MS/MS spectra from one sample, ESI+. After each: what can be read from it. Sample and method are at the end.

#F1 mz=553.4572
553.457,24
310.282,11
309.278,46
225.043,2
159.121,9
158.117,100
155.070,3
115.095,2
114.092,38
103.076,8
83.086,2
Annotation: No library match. Tentative formulas, best first: C32H61N2O5+, score 0.17. Retention 5.7 min.

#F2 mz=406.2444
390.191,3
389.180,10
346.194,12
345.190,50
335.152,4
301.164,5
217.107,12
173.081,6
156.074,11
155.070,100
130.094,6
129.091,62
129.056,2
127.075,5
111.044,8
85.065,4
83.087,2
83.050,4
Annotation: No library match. Tentative formulas, best first: C19H36NO8+, score 0.57. Top candidate: [M+NH4]+ of C19H32O8. If C19H36NO8+: fragment formulas: 345.190 C17H29O7+, 301.164 C15H25O6+, 217.107 C10H17O5+, 173.081 C8H13O4+, 129.091 C7H13O2+, 127.075 C7H11O2+, 111.044 C6H7O2+, 85.065 C5H9O+. Retention 5.8 min.

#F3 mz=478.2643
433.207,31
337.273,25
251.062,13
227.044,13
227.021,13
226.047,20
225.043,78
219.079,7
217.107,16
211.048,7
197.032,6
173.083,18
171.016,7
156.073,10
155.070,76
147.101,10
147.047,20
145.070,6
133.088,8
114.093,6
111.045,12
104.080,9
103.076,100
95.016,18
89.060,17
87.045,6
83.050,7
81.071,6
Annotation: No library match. No formula scored well. Precursor loses C2H7N to 433.207. By mass alone: 114.093 C6H12NO+, 89.060 C4H9O2+, 87.045 C4H7O2+, 83.050 C5H7O+, 81.071 C6H9+. Often a marker: 89.060 (polyethylene glycol unit); isomers are possible. Retention 5.8 min.

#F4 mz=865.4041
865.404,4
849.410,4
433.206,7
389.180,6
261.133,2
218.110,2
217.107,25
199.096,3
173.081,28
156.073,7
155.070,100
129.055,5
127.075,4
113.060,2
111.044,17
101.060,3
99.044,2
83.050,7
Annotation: Likely formula C40H64O20 ([M+H]+, ion C40H65O20+). Confidence 0.81. Retention 5.8 min.
Peak assignments: 83.050: C5H7O+; 111.044: C6H7O2+; 127.075: C7H11O2+; 129.055: C6H9O3+; 173.081: C8H13O4+; 217.107: C10H17O5+; 389.180: C18H29O9+; 865.404: precursor
Possible structures for C40H64O20 [M+H]+ (probability): O=C1CCCCC(=O)OCCOCCOC(=O)CCCCC(=O)OCCOCCOC(=O)CCCCC(=O)OCCOCCOC(=O)CCCCC(=O)OCCOCCO1 (in silico) 20%; other 80%

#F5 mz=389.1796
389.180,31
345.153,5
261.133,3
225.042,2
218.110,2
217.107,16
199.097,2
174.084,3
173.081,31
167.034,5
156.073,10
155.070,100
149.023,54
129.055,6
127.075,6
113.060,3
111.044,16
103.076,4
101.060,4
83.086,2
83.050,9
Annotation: Tentatively 1,4,7,14,17-pentaoxacyclotricosane-8,13,18,23-tetrone, O=C1CCCCC(=O)OCCOC(=O)CCCCC(=O)OCCOCCO1 (C18H28O9, [M+H]+). Confidence 0.65. Retention 5.9 min.
Peak assignments: 83.050: C5H7O+; 111.044: C6H7O2+; 127.075: C7H11O2+; 129.055: C6H9O3+; 149.023: C8H5O3+; 167.034: C8H7O4+; 173.081: C8H13O4+; 217.107: C10H17O5+ (C8H12O4 lost); 345.153: C16H25O8+ (C2H4O lost); 389.180: precursor
Possible structures for C18H28O9 [M+H]+ (probability): 1,4,7,14,17-pentaoxacyclotricosane-8,13,18,23-tetrone, O=C1CCCCC(=O)OCCOC(=O)CCCCC(=O)OCCOCCO1 65%; other 35%

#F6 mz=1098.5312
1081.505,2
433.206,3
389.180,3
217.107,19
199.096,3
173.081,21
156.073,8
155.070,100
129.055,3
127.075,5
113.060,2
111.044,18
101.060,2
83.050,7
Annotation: Likely formula C50H80O25 ([M+NH4]+, ion C50H84NO25+). Confidence 0.75. Retention 5.9 min.
Peak assignments: 83.050: C5H7O+; 111.044: C6H7O2+; 127.075: C7H11O2+; 173.081: C8H13O4+; 217.107: C10H17O5+

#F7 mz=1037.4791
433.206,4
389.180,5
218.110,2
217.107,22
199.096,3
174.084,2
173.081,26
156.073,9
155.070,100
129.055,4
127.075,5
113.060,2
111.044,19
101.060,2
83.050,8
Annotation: Best ion formula, uncertain: C48H77O24+. Confidence 0.85. Retention 5.9 min.
Peak assignments: 83.050: C5H7O+; 111.044: C6H7O2+; 127.075: C7H11O2+; 129.055: C6H9O3+; 173.081: C8H13O4+; 217.107: C10H17O5+; 389.180: C18H29O9+

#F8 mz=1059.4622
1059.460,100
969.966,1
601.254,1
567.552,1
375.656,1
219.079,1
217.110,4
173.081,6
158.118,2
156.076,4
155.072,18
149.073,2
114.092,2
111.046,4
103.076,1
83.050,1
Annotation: Best ion formula, uncertain: C48H76NaO24+. This ion alone may not settle the call. Retention 5.9 min.

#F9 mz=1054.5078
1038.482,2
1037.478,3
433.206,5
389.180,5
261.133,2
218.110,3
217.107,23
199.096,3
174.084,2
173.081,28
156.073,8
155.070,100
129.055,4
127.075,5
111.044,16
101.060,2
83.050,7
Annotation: Best ion formula, uncertain: C48H80NO24+. Confidence 0.69. Retention 5.9 min.
Peak assignments: 83.050: C5H7O+; 111.044: C6H7O2+; 127.075: C7H11O2+; 129.055: C6H9O3+; 173.081: C8H13O4+; 217.107: C10H17O5+

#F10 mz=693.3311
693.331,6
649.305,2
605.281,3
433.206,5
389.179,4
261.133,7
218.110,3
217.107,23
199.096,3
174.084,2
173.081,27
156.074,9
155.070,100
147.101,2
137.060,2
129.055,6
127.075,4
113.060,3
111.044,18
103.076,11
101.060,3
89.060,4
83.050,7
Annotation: Likely formula C32H52O16 ([M+H]+, ion C32H53O16+). Confidence 0.77. Retention 5.9 min.
Peak assignments: 83.050: C5H7O+; 103.076: C5H11O2+; 111.044: C6H7O2+; 127.075: C7H11O2+; 129.055: C6H9O3+; 173.081: C8H13O4+; 217.107: C10H17O5+; 261.133: C12H21O6+; 433.206: C20H33O10+; 693.331: precursor

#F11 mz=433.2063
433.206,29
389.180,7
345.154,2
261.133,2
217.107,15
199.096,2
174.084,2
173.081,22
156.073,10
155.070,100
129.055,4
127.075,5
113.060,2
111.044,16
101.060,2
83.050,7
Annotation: Tentatively 1,4,7,14,17,20-hexaoxacyclohexacosane-8,13,21,26-tetrone, O=C1CCCCC(=O)OCCOCCOC(=O)CCCCC(=O)OCCOCCO1 (C20H32O10, [M+H]+). Likely class: Carboxylic acids and derivatives. Confidence 0.67. Retention 5.9 min.
Peak assignments: 83.050: C5H7O+; 111.044: C6H7O2+; 127.075: C7H11O2+; 173.081: C8H13O4+; 217.107: C10H17O5+; 389.180: C18H29O9+ (C2H4O lost); 433.206: precursor
Possible structures for C20H32O10 [M+H]+ (probability): 1,4,7,14,17,20-hexaoxacyclohexacosane-8,13,21,26-tetrone, O=C1CCCCC(=O)OCCOCCOC(=O)CCCCC(=O)OCCOCCO1 67%; other 33%

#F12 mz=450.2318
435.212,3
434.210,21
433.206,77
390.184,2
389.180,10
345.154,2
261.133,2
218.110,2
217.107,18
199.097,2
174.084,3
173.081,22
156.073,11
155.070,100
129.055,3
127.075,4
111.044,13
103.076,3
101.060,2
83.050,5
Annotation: [M+NH4]+ of C20H32O10, probably 1,4,7,14,17,20-hexaoxacyclohexacosane-8,13,21,26-tetrone, O=C1CCCCC(=O)OCCOCCOC(=O)CCCCC(=O)OCCOCCO1. Confidence 0.74. Retention 6.0 min.
Peak assignments: 83.050: C5H7O+; 111.044: C6H7O2+; 173.081: C8H13O4+; 217.107: C10H17O5+; 389.180: C18H29O9+ (C2H7NO lost); 433.206: C20H33O10+ (NH3 lost)
Possible structures for C20H32O10 [M+NH4]+ (probability): 1,4,7,14,17,20-hexaoxacyclohexacosane-8,13,21,26-tetrone, O=C1CCCCC(=O)OCCOCCOC(=O)CCCCC(=O)OCCOCCO1 74%; other 26%

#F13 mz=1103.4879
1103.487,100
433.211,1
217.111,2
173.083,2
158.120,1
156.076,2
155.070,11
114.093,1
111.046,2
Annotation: Best ion formula, uncertain: C52H79O25+. This scan alone may not settle the call. Confidence 0.74. Retention 6.0 min.
Peak assignments: 111.046: C6H7O2+; 433.211: C20H33O10+; 1103.487: precursor
Possible structures for C52H78O25 [M+H]+ (probability): COCC1OC(OC2C(COCc3ccccc3)OC(C)C(OC)C2OC)C(OC)C(OC)C1OC1OC(CO)C(OC2OC(CO)C(OC3OC4COC(c5ccccc5)OC4C(O)C3O)C(O)C2O)C(OC)C1OC 11%; other 89%

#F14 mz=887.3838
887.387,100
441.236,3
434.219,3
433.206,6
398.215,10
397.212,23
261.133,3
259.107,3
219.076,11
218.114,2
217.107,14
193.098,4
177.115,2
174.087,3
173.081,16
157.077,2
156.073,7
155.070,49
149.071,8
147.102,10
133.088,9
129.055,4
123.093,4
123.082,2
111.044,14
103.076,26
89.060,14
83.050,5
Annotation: Likely formula C40H64O20 ([M+Na]+, ion C40H64NaO20+). This ion alone may not settle the call. Confidence 0.81. Retention 6.0 min.
Peak assignments: 83.050: C5H7O+; 89.060: C4H9O2+; 103.076: C5H11O2+; 111.044: C6H7O2+; 123.082: C8H11O+; 129.055: C6H9O3+; 133.088: C6H13O3+; 147.102: C7H15O3+; 173.081: C8H13O4+; 397.212: C17H33O10+; 441.236: C19H37O11+; 887.387: precursor

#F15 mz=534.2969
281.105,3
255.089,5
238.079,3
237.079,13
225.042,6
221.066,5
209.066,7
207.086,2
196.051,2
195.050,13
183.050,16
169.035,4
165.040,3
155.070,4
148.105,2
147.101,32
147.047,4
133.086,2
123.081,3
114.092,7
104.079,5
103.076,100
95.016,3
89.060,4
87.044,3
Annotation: Best ion formula, uncertain: C22H48NO11S+. This scan alone may not settle the call. Confidence 0.71. Retention 6.1 min.
Peak assignments: 89.060: C4H9O2+; 103.076: C5H11O2+; 147.101: C7H15O3+; 169.035: C4H9O7+; 183.050: C5H11O7+; 195.050: C6H11O7+; 209.066: C7H13O7+; 225.042: C7H13O6S+; 237.079: C9H17O5S+

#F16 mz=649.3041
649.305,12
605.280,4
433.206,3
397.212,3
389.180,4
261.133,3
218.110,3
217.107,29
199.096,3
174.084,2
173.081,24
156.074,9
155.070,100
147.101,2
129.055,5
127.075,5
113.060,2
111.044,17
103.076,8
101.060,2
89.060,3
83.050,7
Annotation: Best ion formula, uncertain: C30H49O15+. Confidence 0.66. Retention 6.1 min.
Peak assignments: 83.050: C5H7O+; 103.076: C5H11O2+; 111.044: C6H7O2+; 127.075: C7H11O2+; 129.055: C6H9O3+; 173.081: C8H13O4+; 217.107: C10H17O5+; 649.305: precursor
Possible structures for C30H48O15 [M+H]+ (probability): O=C1CCCCC(=O)OCCOCCOC(=O)CCCCC(=O)OCCOCCOC(=O)CCCCC(=O)OCCOCCO1 (in silico) 22%; other 78%

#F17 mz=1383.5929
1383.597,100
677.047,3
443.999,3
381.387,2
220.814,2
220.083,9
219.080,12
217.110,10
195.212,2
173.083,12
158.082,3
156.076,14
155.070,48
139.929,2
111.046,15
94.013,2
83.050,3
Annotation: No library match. No formula scored well. By mass alone: 111.046 C6H7O2+, 83.050 C5H7O+. Retention 6.1 min.

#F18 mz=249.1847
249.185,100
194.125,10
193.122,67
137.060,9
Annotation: [M+H]+ of C16H24O2, probably 3',5'-Bis(tert-butyl)-4'-hydroxyacetophenone, CC(=O)c1cc(C(C)(C)C)c(O)c(C(C)(C)C)c1. Confidence 0.86. Retention 6.2 min.
Peak assignments: 137.060: C8H9O2+ (C8H16 lost); 193.122: C12H17O2+ (*c1cc(C(C)=O)cc(C(C)(C)C)c1O); 249.185: precursor
Possible structures for C16H24O2 [M+H]+ (probability): 3',5'-Bis(tert-butyl)-4'-hydroxyacetophenone, CC(=O)c1cc(C(C)(C)C)c(O)c(C(C)(C)C)c1 86%; 1-(3,5-dibutyl-4-hydroxyphenyl)ethanone, CCCCc1cc(C(C)=O)cc(CCCC)c1O 4%; other 10%

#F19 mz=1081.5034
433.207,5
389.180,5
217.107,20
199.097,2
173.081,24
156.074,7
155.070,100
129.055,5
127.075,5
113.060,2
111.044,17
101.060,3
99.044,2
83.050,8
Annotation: Best ion formula, uncertain: C50H81O25+. Confidence 0.56. Retention 6.2 min.
Peak assignments: 83.050: C5H7O+; 111.044: C6H7O2+; 127.075: C7H11O2+; 129.055: C6H9O3+; 173.081: C8H13O4+; 217.107: C10H17O5+; 389.180: C18H29O9+; 433.207: C20H33O10+

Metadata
Species: Homo sapiens
Acquired on: Q Exactive
Study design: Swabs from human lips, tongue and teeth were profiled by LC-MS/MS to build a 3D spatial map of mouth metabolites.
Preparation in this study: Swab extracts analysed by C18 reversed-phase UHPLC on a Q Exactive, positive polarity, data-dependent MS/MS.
Method: C18 RP-UHPLC, Q Exactive, positive mode
Material: mouth swab
Dataset: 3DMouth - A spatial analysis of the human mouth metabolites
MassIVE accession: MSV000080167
